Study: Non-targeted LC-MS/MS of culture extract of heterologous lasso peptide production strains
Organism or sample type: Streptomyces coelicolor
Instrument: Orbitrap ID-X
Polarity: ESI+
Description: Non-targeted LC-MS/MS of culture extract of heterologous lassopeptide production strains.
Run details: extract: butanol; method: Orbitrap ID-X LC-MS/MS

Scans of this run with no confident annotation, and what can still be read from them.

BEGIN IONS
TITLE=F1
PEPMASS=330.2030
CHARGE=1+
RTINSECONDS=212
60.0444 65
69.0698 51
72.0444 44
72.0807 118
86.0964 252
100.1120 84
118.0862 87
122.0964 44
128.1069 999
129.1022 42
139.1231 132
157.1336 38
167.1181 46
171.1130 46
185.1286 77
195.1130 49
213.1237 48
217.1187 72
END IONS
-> C15H28N3O5+; most likely C15H27N3O5 as [M+H]+. No structure assigned. Class: Carboxylic acids and derivatives. (p = 0.85).
Annotated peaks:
- 60.0444 = C2H6NO+
- 69.0698 = C5H9+
- 72.0444 = C3H6NO+
- 72.0807 = C4H10N+
- 86.0964 = C5H12N+
- 100.1120 = C6H14N+
- 118.0862 = C5H12NO2+
- 122.0964 = C8H12N+
- 128.1069 = C7H14NO+
- 129.1022 = C6H13N2O+
- 139.1231 = C8H15N2+
- 167.1181 = C9H15N2O+
- 171.1130 = C8H15N2O2+
- 185.1286 = C9H17N2O2+
- 195.1130 = C10H15N2O2+
- 213.1237 = C10H17N2O3+
- 217.1187 = C9H17N2O4+

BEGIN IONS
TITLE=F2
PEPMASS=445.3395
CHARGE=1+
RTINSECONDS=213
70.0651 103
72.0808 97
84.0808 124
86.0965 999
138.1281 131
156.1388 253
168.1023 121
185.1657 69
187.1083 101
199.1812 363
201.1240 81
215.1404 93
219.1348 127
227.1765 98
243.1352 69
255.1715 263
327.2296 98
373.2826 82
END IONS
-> Low-mass fragments fit 168.1023 C9H14NO2+, 156.1388 C9H18NO+, 138.1281 C9H16N+, 86.0965 C5H12N+, 84.0808 C5H10N+, 72.0808 C4H10N+, 70.0651 C4H8N+. Tentative formulas, best first: C22H45N4O5+ (85% of fragment height). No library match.

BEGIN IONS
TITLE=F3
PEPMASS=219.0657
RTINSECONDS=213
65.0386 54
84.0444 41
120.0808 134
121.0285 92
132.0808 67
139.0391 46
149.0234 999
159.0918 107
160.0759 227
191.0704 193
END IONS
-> Precursor loses CO to 191.0704. Low-mass fragments fit 65.0386 C5H5+. Tentative formulas, best first: C12H11O4+ (58% of fragment height). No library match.

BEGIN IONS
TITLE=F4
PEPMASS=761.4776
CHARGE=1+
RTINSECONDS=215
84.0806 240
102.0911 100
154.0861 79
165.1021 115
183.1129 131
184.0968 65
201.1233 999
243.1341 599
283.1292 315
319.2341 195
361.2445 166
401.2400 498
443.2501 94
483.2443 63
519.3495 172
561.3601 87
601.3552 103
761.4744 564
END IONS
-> Tentatively CC(=O)N(O)CCCCCNC(=O)CCC(=O)N(O)CCCCCNC(=O)CCC(=O)N(O)CCCCCNC(=O)CCC(=O)N(O)CCCCCN (C34H64N8O11, [M+H]+). (p = 0.70).
Annotated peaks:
- 84.0806 = C5H10N+
- 102.0911 = C5H12NO+
- 154.0861 = C8H12NO2+
- 165.1021 = C9H13N2O+
- 183.1129 = C9H15N2O2+
- 184.0968 = C9H14NO3+
- 201.1233 = C9H17N2O3+
- 243.1341 = C11H19N2O4+
- 361.2445 = C16H33N4O5+
- 483.2443 = C22H35N4O8+
- 519.3495 = C23H47N6O7+
- 561.3601 = C25H49N6O8+
- 601.3552 = C27H49N6O9+
- 761.4744 = C34H65N8O11+ (precursor)
Structure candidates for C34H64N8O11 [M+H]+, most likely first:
- CC(=O)N(O)CCCCCNC(=O)CCC(=O)N(O)CCCCCNC(=O)CCC(=O)N(O)CCCCCNC(=O)CCC(=O)N(O)CCCCCN 0.70
- NCCCCCN(O)C(=O)CCC(=O)NCCCCCN(O)C(=O)CCC(=O)NCCCCCN(O)C(=O)CCC(=O)NCCCCCNC(=O)CO 0.05
- not listed 0.25

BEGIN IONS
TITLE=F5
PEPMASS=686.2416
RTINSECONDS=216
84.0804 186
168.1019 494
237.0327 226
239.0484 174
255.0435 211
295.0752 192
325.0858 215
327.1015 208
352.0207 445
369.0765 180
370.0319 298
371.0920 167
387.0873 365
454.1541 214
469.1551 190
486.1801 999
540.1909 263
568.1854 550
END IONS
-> Low-mass fragments fit 84.0804 C5H10N+. Tentative formulas, best first: C29H40N3O16+ (100% of fragment height). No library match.

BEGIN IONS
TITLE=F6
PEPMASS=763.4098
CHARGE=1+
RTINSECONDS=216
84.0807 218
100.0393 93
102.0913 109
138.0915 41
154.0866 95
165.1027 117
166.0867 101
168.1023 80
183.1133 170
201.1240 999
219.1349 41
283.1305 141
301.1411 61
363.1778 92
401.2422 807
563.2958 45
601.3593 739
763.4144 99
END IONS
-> C33H59N6O14+; most likely C33H58N6O14 as [M+H]+. No structure assigned. (p = 0.86).
Annotated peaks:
- 84.0807 = C5H10N+
- 100.0393 = C4H6NO2+
- 102.0913 = C5H12NO+
- 138.0915 = C8H12NO+
- 154.0866 = C8H12NO2+
- 165.1027 = C9H13N2O+
- 166.0867 = C9H12NO2+
- 168.1023 = C9H14NO2+
- 183.1133 = C9H15N2O2+
- 201.1240 = C9H17N2O3+
- 283.1305 = C14H15N6O+
- 301.1411 = C14H17N6O2+
- 763.4144 = C33H59N6O14+ (precursor)
Structure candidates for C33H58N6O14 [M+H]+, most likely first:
- O=C1CCC(=O)N(O)CCCCCNC(=O)CCC(=O)N(O)CCCCCNC(=O)CCC(=O)N(OC2OC(CO)C(O)C(O)C2O)CCCCCN1 (in silico) 0.16
- not listed 0.84

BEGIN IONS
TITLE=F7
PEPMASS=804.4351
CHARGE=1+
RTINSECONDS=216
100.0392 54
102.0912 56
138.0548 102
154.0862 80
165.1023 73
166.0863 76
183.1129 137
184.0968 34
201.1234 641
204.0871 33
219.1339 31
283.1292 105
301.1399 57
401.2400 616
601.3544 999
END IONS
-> C35H62N7O14+; most likely C35H61N7O14 as [M+H]+. No structure assigned. (p = 0.82).
Annotated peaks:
- 100.0392 = C4H6NO2+
- 102.0912 = C5H12NO+
- 138.0548 = C7H8NO2+
- 154.0862 = C8H12NO2+
- 165.1023 = C9H13N2O+
- 166.0863 = C9H12NO2+
- 183.1129 = C9H15N2O2+
- 201.1234 = C9H17N2O3+
Structure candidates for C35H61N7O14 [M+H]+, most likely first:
- CC(=O)NC1C(ON2CCCCCNC(=O)CCC(=O)N(O)CCCCCNC(=O)CCC(=O)N(O)CCCCCNC(=O)CCC2=O)OC(CO)C(O)C1O (in silico) 0.12
- not listed 0.88

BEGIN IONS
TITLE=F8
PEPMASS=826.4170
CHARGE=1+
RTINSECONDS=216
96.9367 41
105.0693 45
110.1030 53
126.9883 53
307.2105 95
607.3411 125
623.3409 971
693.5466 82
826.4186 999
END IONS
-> C35H61N7NaO14+; most likely C35H61N7O14 as [M+Na]+. No structure assigned. This ion alone may not settle the call. (p = 0.77).
Annotated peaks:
- 105.0693 = C8H9+
- 126.9883 = CH3O7+
- 826.4186 = C35H61N7NaO14+ (precursor)

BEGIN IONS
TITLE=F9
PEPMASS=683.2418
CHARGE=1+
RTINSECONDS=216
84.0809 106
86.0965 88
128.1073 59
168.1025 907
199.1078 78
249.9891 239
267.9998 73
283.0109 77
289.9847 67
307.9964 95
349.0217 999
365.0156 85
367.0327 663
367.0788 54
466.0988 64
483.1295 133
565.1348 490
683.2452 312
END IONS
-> Low-mass fragments fit 168.1025 C9H14NO2+, 128.1073 C7H14NO+, 86.0965 C5H12N+, 84.0809 C5H10N+. No formula scored well. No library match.

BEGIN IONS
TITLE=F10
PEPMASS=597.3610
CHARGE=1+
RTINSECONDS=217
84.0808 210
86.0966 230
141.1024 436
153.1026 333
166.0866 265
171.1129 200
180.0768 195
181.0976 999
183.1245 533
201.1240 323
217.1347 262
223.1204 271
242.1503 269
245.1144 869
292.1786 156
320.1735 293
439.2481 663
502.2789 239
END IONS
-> C28H49N6O8+; most likely C28H48N6O8 as [M+H]+. No structure assigned. This scan alone may not settle the call. (p = 0.90).
Annotated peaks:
- 84.0808 = C5H10N+
- 86.0966 = C5H12N+
- 141.1024 = C7H13N2O+
- 153.1026 = C8H13N2O+
- 166.0866 = C9H12NO2+
- 171.1129 = C8H15N2O2+
- 180.0768 = C8H10N3O2+
- 181.0976 = C9H13N2O2+
- 183.1245 = C8H15N4O+
- 201.1240 = C9H17N2O3+
- 223.1204 = C12H17NO3+•
- 242.1503 = C11H20N3O3+
- 245.1144 = C11H13N6O+
- 292.1786 = C16H24N2O3+•
- 502.2789 = C26H38N4O6+•

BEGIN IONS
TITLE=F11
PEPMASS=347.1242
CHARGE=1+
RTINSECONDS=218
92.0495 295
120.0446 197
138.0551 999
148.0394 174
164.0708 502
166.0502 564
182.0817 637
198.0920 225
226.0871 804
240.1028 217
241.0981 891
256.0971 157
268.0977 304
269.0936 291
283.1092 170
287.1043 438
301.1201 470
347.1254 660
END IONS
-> C17H19N2O6+; most likely C17H18N2O6 as [M+H]+. No structure assigned. (p = 0.80).
Annotated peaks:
- 92.0495 = C6H6N+
- 120.0446 = C7H6NO+
- 138.0551 = C7H8NO2+
- 148.0394 = C8H6NO2+
- 164.0708 = C9H10NO2+
- 166.0502 = C8H8NO3+
- 182.0817 = C9H12NO3+
- 198.0920 = C13H12NO+
- 226.0871 = C14H12NO2+
- 240.1028 = C15H14NO2+
- 241.0981 = C14H13N2O2+
- 256.0971 = C15H14NO3+ (C2H5NO3 lost)
- 268.0977 = C16H14NO3+ (CH5NO3 lost)
- 347.1254 = C17H19N2O6+ (precursor)

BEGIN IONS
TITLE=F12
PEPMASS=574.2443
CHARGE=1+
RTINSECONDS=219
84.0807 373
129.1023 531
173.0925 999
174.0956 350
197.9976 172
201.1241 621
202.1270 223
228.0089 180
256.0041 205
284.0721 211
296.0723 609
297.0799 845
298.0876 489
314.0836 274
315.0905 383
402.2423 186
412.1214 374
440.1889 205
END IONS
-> Low-mass fragments fit 173.0925 C7H13N2O3+, 129.1023 C6H13N2O+, 84.0807 C5H10N+. No formula scored well. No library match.

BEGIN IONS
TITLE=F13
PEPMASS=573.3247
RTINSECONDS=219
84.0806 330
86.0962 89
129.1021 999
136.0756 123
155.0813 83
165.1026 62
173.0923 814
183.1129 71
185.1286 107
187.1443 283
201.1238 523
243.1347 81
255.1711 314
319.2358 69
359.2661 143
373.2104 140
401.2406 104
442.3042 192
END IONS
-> [M+H]+ of C25H44N6O9; probably O=C1CCC(=O)N(O)CCCCCNC(=O)CCC(=O)N(O)CCCCNC(=O)CCC(=O)N(O)CCCCN1 or a near isomer. (p = 0.71).
Annotated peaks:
- 84.0806 = C5H10N+
- 86.0962 = C5H12N+
- 129.1021 = C6H13N2O+
- 136.0756 = C8H10NO+
- 155.0813 = C7H11N2O2+
- 165.1026 = C9H13N2O+
- 173.0923 = C7H13N2O3+
- 183.1129 = C9H15N2O2+
- 185.1286 = C9H17N2O2+
- 187.1443 = C9H19N2O2+
- 201.1238 = C9H17N2O3+
- 255.1711 = C13H23N2O3+
- 359.2661 = C17H35N4O4+
- 373.2104 = C18H31NO7+•
- 401.2406 = C18H33N4O6+
Structure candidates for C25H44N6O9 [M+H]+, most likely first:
- O=C1CCC(=O)N(O)CCCCCNC(=O)CCC(=O)N(O)CCCCNC(=O)CCC(=O)N(O)CCCCN1 0.43
- not listed 0.57

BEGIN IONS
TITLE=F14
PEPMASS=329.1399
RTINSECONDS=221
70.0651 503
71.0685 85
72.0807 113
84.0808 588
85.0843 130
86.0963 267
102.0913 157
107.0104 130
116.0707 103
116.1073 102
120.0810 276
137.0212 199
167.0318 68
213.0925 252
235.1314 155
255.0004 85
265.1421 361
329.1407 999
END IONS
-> Low-mass fragments fit 120.0810 C8H10N+, 116.1073 C6H14NO+, 116.0707 C5H10NO2+, 102.0913 C5H12NO+, 86.0963 C5H12N+, 84.0808 C5H10N+, 72.0807 C4H10N+, 70.0651 C4H8N+. No formula scored well. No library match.

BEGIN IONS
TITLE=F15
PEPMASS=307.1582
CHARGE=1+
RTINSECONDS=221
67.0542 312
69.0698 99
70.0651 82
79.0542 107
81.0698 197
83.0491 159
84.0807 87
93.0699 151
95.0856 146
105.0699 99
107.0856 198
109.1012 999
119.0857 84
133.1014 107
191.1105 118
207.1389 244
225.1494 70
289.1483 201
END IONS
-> Precursor loses H2O to 289.1483. Low-mass fragments fit 133.1014 C10H13+, 119.0857 C9H11+, 109.1012 C8H13+, 107.0856 C8H11+, 105.0699 C8H9+, 95.0856 C7H11+, 93.0699 C7H9+, 84.0807 C5H10N+, 83.0491 C5H7O+, 81.0698 C6H9+, 79.0542 C6H7+, 70.0651 C4H8N+, 69.0698 C5H9+, 67.0542 C5H7+. Tentative formulas, best first: C14H27O5S+ (87% of fragment height). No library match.
